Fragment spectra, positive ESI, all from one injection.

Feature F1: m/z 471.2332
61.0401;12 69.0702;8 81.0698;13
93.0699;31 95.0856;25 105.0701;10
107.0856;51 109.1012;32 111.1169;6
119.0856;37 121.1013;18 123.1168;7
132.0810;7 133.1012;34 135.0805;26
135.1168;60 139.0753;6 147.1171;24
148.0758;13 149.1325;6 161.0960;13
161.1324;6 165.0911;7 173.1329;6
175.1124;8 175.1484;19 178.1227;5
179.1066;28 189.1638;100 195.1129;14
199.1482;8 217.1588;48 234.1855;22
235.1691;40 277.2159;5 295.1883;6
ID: Formula candidates: C22H35N2O9+ (score 0.66, explains 100%). Under C22H35N2O9+: fragments: 277.2159 C18H29O2+, 235.1691 C15H23O2+, 234.1855 C15H24NO+, 217.1588 C15H21O+, 199.1482 C15H19+, 195.1129 C10H15N2O2+, 189.1638 C14H21+, 179.1066 C11H15O2+, 178.1227 C11H16NO+, 175.1484 C13H19+, 175.1124 C12H15O+, 173.1329 C13H17+, 165.0911 C10H13O2+, 161.1324 C12H17+, 161.0960 C11H13O+, 149.1325 C11H17+, 148.0758 C9H10NO+, 147.1171 C11H15+, 139.0753 C8H11O2+, 135.1168 C10H15+, 135.0805 C9H11O+, 133.1012 C10H13+, 132.0810 C9H10N+, 123.1168 C9H15+, 121.1013 C9H13+, 119.0856 C9H11+, 111.1169 C8H15+, 109.1012 C8H13+, 107.0856 C8H11+, 105.0701 C8H9+, 95.0856 C7H11+, 93.0699 C7H9+, 81.0698 C6H9+, 69.0702 C5H9+. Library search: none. tR 4.0 min.

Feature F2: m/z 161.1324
55.0547;4 [C4H7+] 67.0547;7 [C5H7+] 69.0702;4 [C5H9+]
79.0544;8 [C6H7+] 81.0700;13 [C6H9+] 84.9596;12
91.0542;29 [C7H7+] 93.0699;6 [C7H9+] 95.0856;3 [C7H11+]
97.1011;3 [C7H13+] 98.0236;7 105.0337;13
105.0699;67 [C8H9+] 114.1278;4 115.0543;32
117.0572;6 117.0698;4 [C9H9+] 119.0856;71 [C9H11+]
132.9692;16 133.0650;18 133.1012;45 [C10H13+]
138.0341;17 139.0296;13 142.0863;3
143.0493;31 143.0856;4 145.0522;11
146.0719;3 150.9804;7 161.1325;100 [precursor]
ID: Ion formula probably C12H17+. A better scan would help confirm this. (p = 0.80). tR 4.0 min.

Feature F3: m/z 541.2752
60.0448;5 [C2H6NO+] 61.0401;72 141.0182;7 [C6H5O4+]
193.0857;5 [C11H13O3+] 229.1584;8 [C16H21O+] 269.1897;9 [C19H25O+]
287.2000;100 [C19H27O2+] 288.2034;13 305.2100;8 [C19H29O3+]
ID: Ion formula probably C26H41N2O10+. This ion alone may not settle the call. (p = 0.55). tR 4.0 min.

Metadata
Source: Homo sapiens
Acquired on: Q Exactive
Study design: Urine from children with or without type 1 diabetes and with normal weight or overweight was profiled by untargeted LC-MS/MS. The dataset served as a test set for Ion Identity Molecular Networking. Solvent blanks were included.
Method: C18 RP-UHPLC, positive mode, Q Exactive
Material: urine
Project: IIN - Seed Urine Data
Accession: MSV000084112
